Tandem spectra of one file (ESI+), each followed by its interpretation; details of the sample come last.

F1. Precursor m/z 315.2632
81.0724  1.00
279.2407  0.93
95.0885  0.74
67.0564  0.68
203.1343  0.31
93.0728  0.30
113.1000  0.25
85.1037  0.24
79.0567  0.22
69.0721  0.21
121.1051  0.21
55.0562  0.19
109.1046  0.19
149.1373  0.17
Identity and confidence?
Ion formula probably C17H35N2O3+. This scan alone may not settle the call. Much of the strong signal is not assigned to this ion. Eluted at 351 s.

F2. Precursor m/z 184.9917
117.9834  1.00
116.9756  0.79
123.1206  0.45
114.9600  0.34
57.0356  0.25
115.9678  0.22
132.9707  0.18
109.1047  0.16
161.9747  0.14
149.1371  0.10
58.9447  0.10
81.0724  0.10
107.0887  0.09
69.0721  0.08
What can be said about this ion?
Reads as inorganic or metal-containing ion. Eluted at 354 s.

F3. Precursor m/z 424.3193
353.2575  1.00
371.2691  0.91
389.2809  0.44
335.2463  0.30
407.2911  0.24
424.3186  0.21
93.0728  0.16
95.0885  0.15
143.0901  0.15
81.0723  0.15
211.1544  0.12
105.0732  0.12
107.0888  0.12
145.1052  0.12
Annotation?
Precursor loses NH3 to 407.2911, H2O + NH3 to 389.2809. Formula candidates: C23H42N3O4+, score 0.49. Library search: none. Eluted at 355 s.

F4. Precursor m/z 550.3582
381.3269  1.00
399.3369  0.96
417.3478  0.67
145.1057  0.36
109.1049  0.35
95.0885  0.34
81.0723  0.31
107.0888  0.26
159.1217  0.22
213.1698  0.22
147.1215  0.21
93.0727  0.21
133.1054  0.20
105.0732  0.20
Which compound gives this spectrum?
No formula scored well. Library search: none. Eluted at 357 s.

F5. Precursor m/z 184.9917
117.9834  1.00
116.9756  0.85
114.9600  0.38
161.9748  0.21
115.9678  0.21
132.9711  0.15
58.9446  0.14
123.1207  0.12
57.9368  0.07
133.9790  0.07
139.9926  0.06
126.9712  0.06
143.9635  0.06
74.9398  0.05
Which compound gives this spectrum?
Reads as inorganic or metal-containing ion. Eluted at 358 s.

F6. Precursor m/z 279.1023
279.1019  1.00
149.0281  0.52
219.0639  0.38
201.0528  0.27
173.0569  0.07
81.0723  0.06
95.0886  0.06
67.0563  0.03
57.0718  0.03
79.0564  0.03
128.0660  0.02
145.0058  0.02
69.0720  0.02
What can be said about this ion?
Ion formula probably C10H19N2O5S+. The call may need more than this one scan. Eluted at 359 s.

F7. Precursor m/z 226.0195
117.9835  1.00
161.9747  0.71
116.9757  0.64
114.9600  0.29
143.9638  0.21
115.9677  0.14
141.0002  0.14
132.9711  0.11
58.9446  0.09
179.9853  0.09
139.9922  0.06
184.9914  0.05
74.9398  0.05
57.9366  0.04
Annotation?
Reads as inorganic or metal-containing ion. Eluted at 361 s.

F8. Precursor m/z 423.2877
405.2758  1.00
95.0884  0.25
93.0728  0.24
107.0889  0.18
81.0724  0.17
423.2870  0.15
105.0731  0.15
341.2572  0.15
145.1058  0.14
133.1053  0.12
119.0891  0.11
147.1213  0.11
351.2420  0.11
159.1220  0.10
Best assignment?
Precursor loses H2O to 405.2758. Formula candidates: C23H39N2O5+, score 0.25. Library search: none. Eluted at 361 s.

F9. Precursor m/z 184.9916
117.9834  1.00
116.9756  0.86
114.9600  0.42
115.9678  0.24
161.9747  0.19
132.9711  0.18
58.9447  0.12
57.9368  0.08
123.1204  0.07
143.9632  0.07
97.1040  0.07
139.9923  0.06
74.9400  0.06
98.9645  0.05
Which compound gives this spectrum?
Reads as inorganic or metal-containing ion. Eluted at 362 s.

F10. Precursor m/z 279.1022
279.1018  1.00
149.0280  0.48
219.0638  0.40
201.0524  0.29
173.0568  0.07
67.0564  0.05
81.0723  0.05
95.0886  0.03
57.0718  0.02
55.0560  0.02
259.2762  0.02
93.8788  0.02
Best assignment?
Ion formula probably C10H19N2O5S+. The call may need more than this one scan. Eluted at 363 s.

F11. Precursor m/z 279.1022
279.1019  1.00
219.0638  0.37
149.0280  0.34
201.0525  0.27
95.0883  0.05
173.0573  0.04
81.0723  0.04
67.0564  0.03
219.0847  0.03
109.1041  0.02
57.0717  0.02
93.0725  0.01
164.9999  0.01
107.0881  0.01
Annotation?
Ion formula probably C10H19N2O5S+. The call may need more than this one scan. Eluted at 367 s.

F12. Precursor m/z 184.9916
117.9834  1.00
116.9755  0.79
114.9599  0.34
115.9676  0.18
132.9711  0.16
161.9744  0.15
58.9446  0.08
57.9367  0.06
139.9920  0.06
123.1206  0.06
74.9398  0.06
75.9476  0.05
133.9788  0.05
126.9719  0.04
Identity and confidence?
Reads as inorganic or metal-containing ion. Eluted at 367 s.

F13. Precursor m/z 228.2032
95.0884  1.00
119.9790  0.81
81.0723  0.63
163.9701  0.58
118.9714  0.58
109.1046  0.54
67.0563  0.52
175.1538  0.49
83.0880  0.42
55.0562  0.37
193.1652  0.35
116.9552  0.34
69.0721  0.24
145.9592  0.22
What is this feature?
Precursor loses H2O + NH3 to 193.1652. No formula scored well. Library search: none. Eluted at 369 s.

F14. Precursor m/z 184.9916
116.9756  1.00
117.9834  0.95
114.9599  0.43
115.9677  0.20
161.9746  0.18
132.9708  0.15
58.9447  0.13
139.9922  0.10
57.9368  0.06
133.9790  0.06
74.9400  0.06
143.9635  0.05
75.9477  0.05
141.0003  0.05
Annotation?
Reads as inorganic or metal-containing ion. Eluted at 375 s.

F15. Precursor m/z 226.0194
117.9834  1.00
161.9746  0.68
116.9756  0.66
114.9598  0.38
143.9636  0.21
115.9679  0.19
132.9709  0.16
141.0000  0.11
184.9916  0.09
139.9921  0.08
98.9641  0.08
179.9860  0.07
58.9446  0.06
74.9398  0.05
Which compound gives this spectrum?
Reads as inorganic or metal-containing ion. Eluted at 377 s.

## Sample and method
Source: Mus musculus
Instrument: Q Exactive
Title: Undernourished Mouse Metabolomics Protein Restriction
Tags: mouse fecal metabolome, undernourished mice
